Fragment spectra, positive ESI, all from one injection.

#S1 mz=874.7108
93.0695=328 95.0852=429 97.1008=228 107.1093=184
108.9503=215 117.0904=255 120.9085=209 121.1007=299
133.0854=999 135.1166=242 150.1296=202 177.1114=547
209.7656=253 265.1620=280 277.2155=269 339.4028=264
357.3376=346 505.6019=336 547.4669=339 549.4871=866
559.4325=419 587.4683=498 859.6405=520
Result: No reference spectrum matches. Formula: undetermined. Fragments with one fitting formula: 135.1166 C10H15+, 121.1007 C9H13+, 117.0904 C6H13O2+, 97.1008 C7H13+, 95.0852 C7H11+, 93.0695 C7H9+. RT 9.3 min. Energy setting: 35.

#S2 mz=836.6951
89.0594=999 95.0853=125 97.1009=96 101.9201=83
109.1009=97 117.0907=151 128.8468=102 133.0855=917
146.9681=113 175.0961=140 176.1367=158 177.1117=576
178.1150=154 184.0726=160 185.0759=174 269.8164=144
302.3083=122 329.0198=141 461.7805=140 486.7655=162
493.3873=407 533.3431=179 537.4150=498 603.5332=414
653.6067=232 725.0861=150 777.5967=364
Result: Ion formula probably C50H94NO8+. The spectrum may be mixed. RT 9.3 min. Energy setting: 35.
Peak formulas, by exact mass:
95.0853 C7H11+
97.1009 C7H13+
109.1009 C8H13+
117.0907 C6H13O2+
175.0961 C8H15O4+
184.0726 C9H12O4+•
493.3873 C30H53O5+
537.4150 C32H57O6+
603.5332 C39H71O4+
653.6067 C41H81O5+

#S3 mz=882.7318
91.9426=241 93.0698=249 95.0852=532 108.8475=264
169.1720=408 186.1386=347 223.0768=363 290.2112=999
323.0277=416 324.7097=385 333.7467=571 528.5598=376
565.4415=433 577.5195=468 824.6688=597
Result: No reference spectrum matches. Formula: undetermined. Fragments with one fitting formula: 95.0852 C7H11+, 93.0698 C7H9+. RT 9.3 min. Energy setting: 35.

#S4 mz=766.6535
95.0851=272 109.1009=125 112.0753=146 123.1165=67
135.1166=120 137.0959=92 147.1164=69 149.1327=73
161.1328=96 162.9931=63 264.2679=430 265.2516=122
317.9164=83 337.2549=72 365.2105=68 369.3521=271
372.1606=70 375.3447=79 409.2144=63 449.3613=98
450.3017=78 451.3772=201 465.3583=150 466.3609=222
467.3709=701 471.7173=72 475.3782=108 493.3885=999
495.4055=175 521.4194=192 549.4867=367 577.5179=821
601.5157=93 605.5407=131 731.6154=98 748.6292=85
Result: Composition C46H88NO7+; not identified further. Class: Glycerolipids. This scan alone may not settle the call. RT 9.3 min. Energy setting: 35.
Peak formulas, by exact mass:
95.0851 C7H11+
109.1009 C8H13+
123.1165 C9H15+
135.1166 C10H15+
137.0959 C9H13O+
147.1164 C11H15+
149.1327 C11H17+
161.1328 C12H17+
264.2679 C18H34N+
265.2516 C18H33O+
375.3447 C22H47O4+
449.3613 C28H49O4+
451.3772 C28H51O4+
467.3709 C28H51O5+
493.3885 C30H53O5+
521.4194 C32H57O5+
549.4867 C35H65O4+
577.5179 C37H69O4+
731.6154 C46H83O6+

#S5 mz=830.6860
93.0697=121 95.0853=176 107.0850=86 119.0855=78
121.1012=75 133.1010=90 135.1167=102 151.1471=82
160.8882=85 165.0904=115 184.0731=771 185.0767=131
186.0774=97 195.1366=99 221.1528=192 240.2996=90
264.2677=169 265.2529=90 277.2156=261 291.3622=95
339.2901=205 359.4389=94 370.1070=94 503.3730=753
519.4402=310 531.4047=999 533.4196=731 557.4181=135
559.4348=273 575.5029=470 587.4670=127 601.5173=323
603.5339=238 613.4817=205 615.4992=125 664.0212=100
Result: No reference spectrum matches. Formula: undetermined. Fragments with one fitting formula: 151.1471 C11H19+, 135.1167 C10H15+, 121.1012 C9H13+, 119.0855 C9H11+, 107.0850 C8H11+, 95.0853 C7H11+, 93.0697 C7H9+. RT 9.3 min. Energy setting: 35.

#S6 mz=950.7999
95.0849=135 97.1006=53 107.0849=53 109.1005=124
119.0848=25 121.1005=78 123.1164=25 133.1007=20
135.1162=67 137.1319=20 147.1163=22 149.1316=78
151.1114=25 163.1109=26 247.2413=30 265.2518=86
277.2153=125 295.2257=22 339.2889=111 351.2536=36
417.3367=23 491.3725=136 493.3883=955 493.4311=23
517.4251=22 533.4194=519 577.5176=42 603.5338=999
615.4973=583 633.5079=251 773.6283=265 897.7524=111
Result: Ion formula probably C57H108NO9+. RT 9.3 min. Energy setting: 35.
Peak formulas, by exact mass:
95.0849 C7H11+
97.1006 C7H13+
107.0849 C8H11+
109.1005 C8H13+
121.1005 C9H13+
135.1162 C10H15+
149.1316 C11H17+
265.2518 C18H33O+
277.2153 C18H29O2+
339.2889 C21H39O3+
491.3725 C30H51O5+
493.3883 C30H53O5+
533.4194 C33H57O5+
577.5176 C37H69O4+
603.5338 C39H71O4+
633.5079 C39H69O6+
897.7524 C57H101O7+

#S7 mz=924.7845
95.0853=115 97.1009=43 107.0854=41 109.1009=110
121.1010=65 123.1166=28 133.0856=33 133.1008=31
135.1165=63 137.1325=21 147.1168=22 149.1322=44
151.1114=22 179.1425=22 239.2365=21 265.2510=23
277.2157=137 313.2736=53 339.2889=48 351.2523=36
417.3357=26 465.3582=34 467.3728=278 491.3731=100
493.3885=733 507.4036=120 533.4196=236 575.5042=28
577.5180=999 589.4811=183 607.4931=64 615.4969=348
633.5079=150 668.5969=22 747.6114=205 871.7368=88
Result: Ion formula probably C55H106NO9+. RT 9.3 min. Energy setting: 35.
Peak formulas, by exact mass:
95.0853 C7H11+
97.1009 C7H13+
107.0854 C8H11+
109.1009 C8H13+
121.1010 C9H13+
135.1165 C10H15+
149.1322 C11H17+
277.2157 C18H29O2+
313.2736 C19H37O3+
339.2889 C21H39O3+
467.3728 C28H51O5+
491.3731 C30H51O5+
493.3885 C30H53O5+
507.4036 C31H55O5+
577.5180 C37H69O4+
607.4931 C37H67O6+
871.7368 C55H99O7+

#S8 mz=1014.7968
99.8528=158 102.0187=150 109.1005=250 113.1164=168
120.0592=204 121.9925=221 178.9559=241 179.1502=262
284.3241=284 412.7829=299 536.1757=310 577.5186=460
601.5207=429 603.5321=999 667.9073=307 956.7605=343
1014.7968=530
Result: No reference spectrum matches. Formula: undetermined. Fragments with one fitting formula: 109.1005 C8H13+, 102.0187 C3H4NO3+. RT 9.3 min. Energy setting: 35.

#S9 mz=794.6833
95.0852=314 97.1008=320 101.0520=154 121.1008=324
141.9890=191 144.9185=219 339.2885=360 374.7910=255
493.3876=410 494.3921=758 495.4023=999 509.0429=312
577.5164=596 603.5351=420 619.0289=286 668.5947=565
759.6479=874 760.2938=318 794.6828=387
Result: Ion formula probably C48H92NO7+. RT 9.3 min. Energy setting: 35.
Peak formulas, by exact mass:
95.0852 C7H11+
97.1008 C7H13+
121.1008 C9H13+
339.2885 C21H39O3+
493.3876 C30H53O5+
495.4023 C30H55O5+
577.5164 C37H69O4+
603.5351 C39H71O4+
759.6479 C48H87O6+
794.6828 C48H92NO7+ (precursor)

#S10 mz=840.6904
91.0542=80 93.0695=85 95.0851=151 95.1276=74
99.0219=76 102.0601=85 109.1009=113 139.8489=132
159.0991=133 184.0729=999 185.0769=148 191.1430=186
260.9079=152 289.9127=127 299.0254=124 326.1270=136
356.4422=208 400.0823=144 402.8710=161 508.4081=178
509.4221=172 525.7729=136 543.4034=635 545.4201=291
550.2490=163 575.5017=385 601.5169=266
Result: Ion formula probably C46H96N3NaO6P+. This ion alone may not settle the call. RT 9.3 min. Energy setting: 35.
Peak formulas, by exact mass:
91.0542 C7H7+
93.0695 C7H9+
95.0851 C7H11+
109.1009 C8H13+
191.1430 C13H19O+

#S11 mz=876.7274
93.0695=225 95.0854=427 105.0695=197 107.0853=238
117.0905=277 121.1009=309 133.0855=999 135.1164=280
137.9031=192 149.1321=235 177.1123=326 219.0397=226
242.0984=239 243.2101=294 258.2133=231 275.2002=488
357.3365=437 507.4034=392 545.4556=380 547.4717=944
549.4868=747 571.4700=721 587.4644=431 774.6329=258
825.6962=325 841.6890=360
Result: Ion formula probably C53H98NO8+. The spectrum may be mixed. RT 9.3 min. Energy setting: 35.
Peak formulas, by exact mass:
93.0695 C7H9+
95.0854 C7H11+
105.0695 C8H9+
107.0853 C8H11+
117.0905 C6H13O2+
121.1009 C9H13+
135.1164 C10H15+
149.1321 C11H17+
243.2101 C18H27+
275.2002 C18H27O2+
357.3365 C22H45O3+
507.4034 C31H55O5+
545.4556 C35H61O4+
547.4717 C35H63O4+
549.4868 C35H65O4+
571.4700 C37H63O4+
587.4644 C37H63O5+
774.6329 C48H86O7+•
841.6890 C53H93O7+

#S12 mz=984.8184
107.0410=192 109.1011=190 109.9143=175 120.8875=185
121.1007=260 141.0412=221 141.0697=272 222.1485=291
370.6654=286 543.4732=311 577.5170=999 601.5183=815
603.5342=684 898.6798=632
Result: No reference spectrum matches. Formula: undetermined. Fragments with one fitting formula: 141.0697 C11H9+, 121.1007 C9H13+, 109.1011 C8H13+. RT 9.3 min. Energy setting: 35.

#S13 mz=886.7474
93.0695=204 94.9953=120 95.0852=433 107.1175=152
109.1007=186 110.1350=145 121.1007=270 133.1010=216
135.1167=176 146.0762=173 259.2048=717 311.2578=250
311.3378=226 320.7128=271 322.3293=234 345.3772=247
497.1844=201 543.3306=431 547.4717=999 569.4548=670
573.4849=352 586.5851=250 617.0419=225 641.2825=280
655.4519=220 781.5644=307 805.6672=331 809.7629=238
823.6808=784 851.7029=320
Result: Ion formula probably C55H100NO7+. RT 9.3 min. Energy setting: 35.
Peak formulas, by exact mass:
93.0695 C7H9+
95.0852 C7H11+
109.1007 C8H13+
121.1007 C9H13+
135.1167 C10H15+
259.2048 C18H27O+
311.2578 C19H35O3+
547.4717 C35H63O4+
569.4548 C37H61O4+
573.4849 C37H65O4+
805.6672 C53H89O5+
823.6808 C53H91O6+

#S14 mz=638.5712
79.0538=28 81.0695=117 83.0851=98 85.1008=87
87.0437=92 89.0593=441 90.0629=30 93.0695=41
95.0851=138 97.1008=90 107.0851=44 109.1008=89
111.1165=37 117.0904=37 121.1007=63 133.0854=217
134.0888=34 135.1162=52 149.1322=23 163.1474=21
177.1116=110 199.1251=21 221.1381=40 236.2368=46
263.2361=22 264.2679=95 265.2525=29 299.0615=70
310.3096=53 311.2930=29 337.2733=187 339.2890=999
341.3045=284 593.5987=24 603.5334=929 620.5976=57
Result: Ion C39H76NO5+, likely [M+NH4]+ of C39H72O5; structure open. Class: Glycerolipids. The spectrum may be mixed. RT 9.3 min. Energy setting: 35.
Peak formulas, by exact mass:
81.0695 C6H9+
83.0851 C6H11+
85.1008 C6H13+
87.0437 C4H7O2+
93.0695 C7H9+
95.0851 C7H11+
97.1008 C7H13+
107.0851 C8H11+
109.1008 C8H13+
121.1007 C9H13+
135.1162 C10H15+
236.2368 C16H30N+
264.2679 C18H34N+
310.3096 C20H40NO+
337.2733 C21H37O3+
339.2890 C21H39O3+
341.3045 C21H41O3+
603.5334 C39H71O4+

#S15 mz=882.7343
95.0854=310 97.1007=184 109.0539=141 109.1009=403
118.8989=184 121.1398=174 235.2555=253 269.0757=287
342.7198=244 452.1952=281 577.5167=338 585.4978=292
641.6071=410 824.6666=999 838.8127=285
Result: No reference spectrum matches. Formula: undetermined. Fragments with one fitting formula: 109.1009 C8H13+, 97.1007 C7H13+, 95.0854 C7H11+. RT 9.3 min. Energy setting: 35.

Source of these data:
Organism: Homo sapiens
Instrument: Obitrap ID-X Tribrid
Study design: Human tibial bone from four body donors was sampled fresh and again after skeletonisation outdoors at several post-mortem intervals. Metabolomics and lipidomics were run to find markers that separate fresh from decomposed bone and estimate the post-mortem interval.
Material: tibial bone
Clinical group: deceased body donor
Decomposition stage: Fresh
Time: 2-10 days (fresh, pre-placement)
Method: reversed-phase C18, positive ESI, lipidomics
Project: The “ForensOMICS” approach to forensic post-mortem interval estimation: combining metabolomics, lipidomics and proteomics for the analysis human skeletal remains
